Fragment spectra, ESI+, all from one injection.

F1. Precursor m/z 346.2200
346.2234   1.00 [C17H32NO6+ (precursor)], 102.0551   0.45 [C4H8NO2+], 120.0657   0.18 [C4H10NO3+], 328.2124   0.12 [C17H30NO5+ (H2O lost)], 285.1676   0.04, 147.1169   0.04 [C11H15+], 93.0700   0.03 [C7H9+], 95.0855   0.03 [C7H11+], 107.0856   0.03 [C8H11+], 87.0442   0.02 [C4H7O2+], 105.0700   0.02 [C8H9+], 133.1013   0.02 [C10H13+], 119.0855   0.02 [C9H11+], 145.1013   0.02 [C11H13+], 121.1013   0.02 [C9H13+], 171.1168   0.02 [C13H15+], 81.0702   0.02, 159.1168   0.02, 199.1485   0.02, 131.0853   0.02, 245.1543   0.02, 161.1326   0.01, 161.0961   0.01, 284.2227   0.01, 310.1999   0.01, 263.1645   0.01, 121.0648   0.01, 135.0800   0.01, 135.1174   0.01, 254.1747   0.01, 84.0446   0.01, 79.0545   0.01, 217.1591   0.01, 219.1744   0.01, 149.0963   0.01, 109.1014   0.01
Annotation?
Ion formula probably C17H32NO6+. Eluted at 273 s.
Candidates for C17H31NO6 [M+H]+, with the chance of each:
- CC(O)C(NC(=O)CCCCCCCCCCCC(=O)O)C(=O)O 0.06
- COC(=O)CCCCCCCCCCC(=O)NC(C(=O)O)C(C)O 0.05
- something else 0.89

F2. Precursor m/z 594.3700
87.0442   1.00 [C4H7O2+], 89.0598   0.43 [C4H9O2+], 133.0861   0.28 [C6H13O3+], 113.0598   0.25 [C6H9O2+], 131.0702   0.13 [C6H11O3+], 157.0866   0.07 [C8H13O3+], 95.0493   0.06 [C6H7O+], 175.0971   0.06 [C8H15O4+], 177.1121   0.03, 527.3069   0.03, 219.1233   0.03, 117.0911   0.03, 201.1122   0.02
Which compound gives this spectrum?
Ion C25H56NO14+, likely [M+NH4]+ of C25H52O14; structure open. Eluted at 273 s.

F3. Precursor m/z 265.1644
87.0442   1.00 [C4H7O2+], 131.0705   0.73 [C6H11O3+], 101.0599   0.52 [C5H9O2+], 103.0755   0.17 [C5H11O2+], 117.0913   0.07 [C6H13O2+], 247.1339   0.06, 247.1080   0.05, 109.0651   0.04 [C7H9O+], 219.1018   0.04, 201.0914   0.04, 159.1172   0.04, 167.0933   0.04, 159.0809   0.04, 145.1015   0.04, 135.0807   0.03, 229.1229   0.03, 115.0755   0.03, 133.1014   0.03, 137.0601   0.03, 187.1121   0.03, 121.0649   0.03, 191.1067   0.03, 173.0970   0.03, 111.0443   0.03, 97.0649   0.03, 163.0756   0.03, 119.0859   0.03, 205.0865   0.03, 175.1339   0.02, 201.1276   0.02, 121.1015   0.02
Best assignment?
Ion C12H25O6+, likely [M+H]+ of C12H24O6; structure open. Eluted at 279 s.

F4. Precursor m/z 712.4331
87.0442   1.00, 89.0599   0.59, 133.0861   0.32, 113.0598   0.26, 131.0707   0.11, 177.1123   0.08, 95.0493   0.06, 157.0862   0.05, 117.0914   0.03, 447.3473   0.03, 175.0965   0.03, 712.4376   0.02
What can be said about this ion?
Small ions: 157.0862 C8H13O3+, 133.0861 C6H13O3+, 131.0707 C6H11O3+, 113.0598 C6H9O2+, 95.0493 C6H7O+, 89.0599 C4H9O2+, 87.0442 C4H7O2+. Possible markers: 133.0861 (polyethylene glycol unit), 89.0599 (polyethylene glycol unit). Eluted at 280 s.

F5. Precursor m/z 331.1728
331.1729   1.00 [C14H28NaO7+ (precursor)], 111.0442   0.17 [C6H7O2+], 101.0599   0.17 [C5H9O2+], 129.0547   0.16 [C6H9O3+], 273.1310   0.11 [C11H22NaO6+ (C3H6O lost)], 217.1049   0.08 [C8H18NaO5+], 83.0494   0.07 [C5H7O+], 147.0655   0.06 [C6H11O4+], 185.0815   0.05, 203.0917   0.05 [C9H15O5+], 85.0651   0.02 [C5H9O+], 215.0894   0.02 [C8H16NaO5+], 123.0807   0.02 [C8H11O+], 201.1100   0.02 [C8H18NaO4+], 109.0649   0.01 [C7H9O+], 97.0648   0.01 [C6H9O+], 107.0857   0.01 [C8H11+], 259.1517   0.01 [C11H24NaO5+ (C3H4O2 lost)], 95.0853   0.01 [C7H11+], 93.0699   0.01, 113.0602   0.01, 115.0756   0.01, 125.0599   0.01, 137.0958   0.01, 139.0757   0.01, 171.0803   0.01, 149.0968   0.01
Annotation?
Ion formula probably C14H28NaO7+. This scan alone may not settle the call. Eluted at 282 s.

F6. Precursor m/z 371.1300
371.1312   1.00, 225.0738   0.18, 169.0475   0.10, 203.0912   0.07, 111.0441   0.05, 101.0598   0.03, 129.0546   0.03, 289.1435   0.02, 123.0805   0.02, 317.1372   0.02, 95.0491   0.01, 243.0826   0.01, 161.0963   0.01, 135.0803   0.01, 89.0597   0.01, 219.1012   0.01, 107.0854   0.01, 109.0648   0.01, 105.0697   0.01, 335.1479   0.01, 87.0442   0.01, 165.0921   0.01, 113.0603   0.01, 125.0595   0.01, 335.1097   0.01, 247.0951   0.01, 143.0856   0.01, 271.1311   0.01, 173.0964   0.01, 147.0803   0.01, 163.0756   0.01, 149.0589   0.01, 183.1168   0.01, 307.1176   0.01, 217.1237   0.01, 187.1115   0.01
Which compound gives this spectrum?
Small ions: 143.0856 C11H11+, 135.0803 C9H11O+, 129.0546 C6H9O3+, 123.0805 C8H11O+, 113.0603 C6H9O2+, 111.0441 C6H7O2+, 109.0648 C7H9O+, 107.0854 C8H11+, 105.0697 C8H9+, 101.0598 C5H9O2+, 95.0491 C6H7O+, 89.0597 C4H9O2+, 87.0442 C4H7O2+. Eluted at 283 s.

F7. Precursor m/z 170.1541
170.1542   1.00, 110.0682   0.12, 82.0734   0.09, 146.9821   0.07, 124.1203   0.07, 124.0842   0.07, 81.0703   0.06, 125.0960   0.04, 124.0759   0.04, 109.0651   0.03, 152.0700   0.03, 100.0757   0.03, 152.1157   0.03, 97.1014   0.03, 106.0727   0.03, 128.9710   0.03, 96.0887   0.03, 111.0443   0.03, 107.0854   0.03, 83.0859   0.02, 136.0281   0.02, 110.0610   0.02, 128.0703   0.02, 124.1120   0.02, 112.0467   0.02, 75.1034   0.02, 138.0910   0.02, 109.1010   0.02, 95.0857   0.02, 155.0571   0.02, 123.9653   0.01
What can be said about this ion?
Ion formula C10H20NO+; adduct and structure open. Possibly formed in the source. Eluted at 287 s.

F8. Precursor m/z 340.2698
103.0755   1.00 [C5H11O2+], 295.2115   0.76 [C14H31O6+ (C2H7N lost)], 117.0911   0.49 [C6H13O2+], 161.1173   0.41 [C8H17O3+], 219.1592   0.15, 141.0913   0.12 [C8H13O2+], 175.1329   0.11 [C9H19O3+], 179.1280   0.11 [C8H19O4+], 101.0599   0.10 [C5H9O2+], 103.0391   0.09 [C4H7O3+], 87.0441   0.08 [C4H7O2+], 89.0599   0.07 [C4H9O2+], 102.0551   0.06, 237.1706   0.06 [C11H25O5+], 322.1671   0.06, 115.0753   0.05 [C6H11O2+], 133.0859   0.05 [C6H13O3+], 140.0688   0.04, 322.1317   0.04, 305.1386   0.02, 99.0810   0.02
Annotation?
Ion formula probably C16H38NO6+. Eluted at 288 s.

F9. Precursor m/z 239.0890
239.0892   1.00 [C10H16NaO5+ (precursor)], 179.1070   0.19, 221.1173   0.19, 99.0442   0.14 [C5H7O2+], 181.0863   0.13 [C10H13O3+ (H3NaO2 lost)], 175.1120   0.13, 193.1222   0.12, 133.1012   0.12, 203.1065   0.12, 161.0965   0.11, 137.0963   0.09 [C9H13O+], 139.0755   0.09 [C8H11O2+], 135.0804   0.08 [C9H11O+], 119.0859   0.08 [C9H11+], 107.0856   0.07 [C8H11+], 123.0806   0.07 [C8H11O+], 163.0760   0.07 [C10H11O2+ (H5NaO3 lost)], 105.0700   0.07 [C8H9+], 109.0650   0.07 [C7H9O+], 151.1118   0.06, 97.0649   0.06 [C6H9O+], 109.1013   0.06 [C8H13+], 165.0914   0.06 [C10H13O2+ (H3NaO3 lost)], 125.0597   0.05 [C7H9O2+], 121.0651   0.05 [C8H9O+], 147.0806   0.05 [C10H11O+ (H5NaO4 lost)], 175.0752   0.05, 93.0700   0.05 [C7H9+], 111.0441   0.05 [C6H7O2+], 151.0756   0.05 [C9H11O2+ (CH5NaO3 lost)], 193.0855   0.05, 95.0855   0.04 [C7H11+], 121.1011   0.04 [C9H13+], 221.0804   0.04, 179.0703   0.04 [C10H11O3+ (H5NaO2 lost)], 147.1167   0.04
Annotation?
Ion formula probably C10H16NaO5+. This ion alone may not settle the call. Eluted at 289 s.

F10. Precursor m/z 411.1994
411.2017   1.00 [C19H32NaO8+ (precursor)], 323.1830   0.24 [C16H28NaO5+ (C3H4O3 lost)], 267.1203   0.19 [C12H20NaO5+], 209.0793   0.10 [C9H14NaO4+], 305.1714   0.08, 375.1461   0.08, 347.1508   0.06, 329.1395   0.06, 301.1444   0.05 [C18H21O4+], 393.1954   0.05, 179.1044   0.04 [C9H16NaO2+], 333.1357   0.03, 393.1545   0.03, 189.0918   0.02 [C12H13O2+], 351.1430   0.02 [C16H24NaO7+ (C3H8O lost)], 161.0956   0.02 [C11H13O+], 133.1017   0.02 [C10H13+], 287.1284   0.02 [C17H19O4+], 357.1346   0.02, 87.0441   0.02 [C4H7O2+], 347.1127   0.02, 283.1346   0.02, 217.0859   0.02 [C13H13O3+], 203.1066   0.02 [C13H15O2+], 275.1281   0.02 [C16H19O4+], 95.0492   0.02 [C6H7O+], 215.1440   0.02 [C15H19O+], 123.0418   0.02 [C5H8NaO2+], 241.1248   0.02, 121.0645   0.02 [C8H9O+], 123.0804   0.02 [C8H11O+], 122.0717   0.02, 169.1009   0.02 [C13H13+], 311.1294   0.02, 227.1088   0.02, 191.1064   0.02 [C12H15O2+]
What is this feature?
Ion formula probably C19H32NaO8+. Eluted at 289 s.

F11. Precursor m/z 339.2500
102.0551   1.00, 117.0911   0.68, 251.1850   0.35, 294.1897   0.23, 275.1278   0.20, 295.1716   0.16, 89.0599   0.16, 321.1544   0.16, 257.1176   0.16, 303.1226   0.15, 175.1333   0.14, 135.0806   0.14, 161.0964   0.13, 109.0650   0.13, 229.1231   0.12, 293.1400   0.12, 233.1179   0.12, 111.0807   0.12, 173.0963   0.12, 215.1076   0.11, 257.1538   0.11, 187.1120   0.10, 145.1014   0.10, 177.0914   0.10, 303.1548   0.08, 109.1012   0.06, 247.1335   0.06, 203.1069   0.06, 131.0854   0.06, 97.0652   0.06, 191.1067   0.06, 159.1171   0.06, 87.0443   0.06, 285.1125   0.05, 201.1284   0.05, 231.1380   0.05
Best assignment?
Small ions: 135.0806 C9H11O+, 131.0854 C10H11+, 117.0911 C6H13O2+, 111.0807 C7H11O+, 109.1012 C8H13+, 109.0650 C7H9O+, 102.0551 C4H8NO2+, 97.0652 C6H9O+, 89.0599 C4H9O2+, 87.0443 C4H7O2+. Possible markers: 89.0599 (polyethylene glycol unit). Eluted at 292 s.

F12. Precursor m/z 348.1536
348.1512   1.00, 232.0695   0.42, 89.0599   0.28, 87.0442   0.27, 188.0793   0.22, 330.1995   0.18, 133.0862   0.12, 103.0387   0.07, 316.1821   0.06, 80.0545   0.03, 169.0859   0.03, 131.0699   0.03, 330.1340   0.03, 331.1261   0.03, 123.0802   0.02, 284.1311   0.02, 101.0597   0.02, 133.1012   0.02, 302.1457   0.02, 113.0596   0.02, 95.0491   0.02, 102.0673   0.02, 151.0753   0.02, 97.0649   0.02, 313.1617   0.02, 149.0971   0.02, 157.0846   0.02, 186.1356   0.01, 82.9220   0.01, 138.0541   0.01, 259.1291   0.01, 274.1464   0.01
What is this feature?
Candidate ion formulas, none certain: C15H23N3NaO5+, score 0.09. Small ions: 133.0862 C6H13O3+, 103.0387 C4H7O3+, 89.0599 C4H9O2+, 87.0442 C4H7O2+. Possible markers: 133.0862 (polyethylene glycol unit), 89.0599 (polyethylene glycol unit). Eluted at 296 s.

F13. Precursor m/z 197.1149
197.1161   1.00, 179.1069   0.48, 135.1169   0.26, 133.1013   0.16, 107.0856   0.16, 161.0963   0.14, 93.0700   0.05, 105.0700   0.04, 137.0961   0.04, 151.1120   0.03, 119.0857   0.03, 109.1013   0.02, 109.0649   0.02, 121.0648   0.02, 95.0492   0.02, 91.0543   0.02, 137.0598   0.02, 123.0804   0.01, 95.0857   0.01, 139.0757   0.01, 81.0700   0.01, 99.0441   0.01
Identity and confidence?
Ion formula C9H18NaO3+; adduct and structure open. This ion alone may not settle the call. Eluted at 297 s.

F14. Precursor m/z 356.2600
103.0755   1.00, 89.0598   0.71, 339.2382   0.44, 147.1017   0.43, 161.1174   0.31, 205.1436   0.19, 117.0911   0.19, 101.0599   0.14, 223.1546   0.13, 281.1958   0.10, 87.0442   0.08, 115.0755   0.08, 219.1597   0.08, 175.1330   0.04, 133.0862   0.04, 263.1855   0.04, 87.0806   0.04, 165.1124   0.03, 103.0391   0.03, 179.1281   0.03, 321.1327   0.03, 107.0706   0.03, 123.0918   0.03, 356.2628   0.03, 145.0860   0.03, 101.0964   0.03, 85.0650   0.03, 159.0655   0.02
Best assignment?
Small ions: 147.1017 C7H15O3+, 117.0911 C6H13O2+, 115.0755 C6H11O2+, 103.0755 C5H11O2+, 101.0599 C5H9O2+, 89.0598 C4H9O2+, 87.0442 C4H7O2+. Possible markers: 89.0598 (polyethylene glycol unit). Eluted at 297 s.

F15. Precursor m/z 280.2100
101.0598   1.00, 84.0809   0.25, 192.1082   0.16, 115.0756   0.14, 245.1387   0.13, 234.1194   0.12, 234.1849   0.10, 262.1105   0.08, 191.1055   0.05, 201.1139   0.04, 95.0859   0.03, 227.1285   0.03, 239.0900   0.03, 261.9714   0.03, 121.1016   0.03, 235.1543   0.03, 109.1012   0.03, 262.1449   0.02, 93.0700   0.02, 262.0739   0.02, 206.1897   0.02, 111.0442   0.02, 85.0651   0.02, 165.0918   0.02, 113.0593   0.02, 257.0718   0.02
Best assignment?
Small ions: 84.0809 C5H10N+. Possible markers: 84.0809 (lysine or pipecolate immonium). Eluted at 301 s.

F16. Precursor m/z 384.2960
103.0755   1.00 [C5H11O2+], 339.2377   0.57 [C16H35O7+ (C2H7N lost)], 147.1017   0.56 [C7H15O3+], 89.0599   0.56 [C4H9O2+], 117.0911   0.48 [C6H13O2+], 210.0873   0.31, 161.1171   0.30 [C8H17O3+], 205.1434   0.26 [C10H21O4+], 101.0597   0.18 [C5H9O2+], 250.1184   0.15, 192.0768   0.13, 193.0617   0.11, 223.1543   0.11 [C10H23O5+], 349.1299   0.09, 303.1553   0.08, 175.1330   0.06 [C9H19O3+], 303.1226   0.05, 141.0911   0.05 [C8H13O2+], 367.1365   0.05, 87.0440   0.05 [C4H7O2+], 349.1653   0.05, 366.1955   0.04, 263.1861   0.04, 85.0651   0.04, 133.0862   0.04, 113.0598   0.04, 109.1014   0.03, 103.0392   0.03, 331.1521   0.03, 175.0501   0.03, 99.0437   0.03, 257.1182   0.03, 274.1513   0.03, 333.1542   0.03, 97.0647   0.03, 107.0706   0.03
Which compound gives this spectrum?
Ion C18H42NO7+, likely [M+NH4]+ of C18H38O7; structure open. Eluted at 301 s.

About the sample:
Organism: Pseudo-nitzschia subpacifica
Instrument: Q-Exactive
Study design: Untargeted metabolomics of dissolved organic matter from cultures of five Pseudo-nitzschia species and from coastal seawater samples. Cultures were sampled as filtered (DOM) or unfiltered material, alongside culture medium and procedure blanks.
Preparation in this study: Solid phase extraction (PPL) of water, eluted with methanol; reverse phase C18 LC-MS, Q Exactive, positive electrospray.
Material: culture dissolved organic matter
Extract: filtered (DOM)
Dataset: Pseudonitzschia Metabolomes
Tags: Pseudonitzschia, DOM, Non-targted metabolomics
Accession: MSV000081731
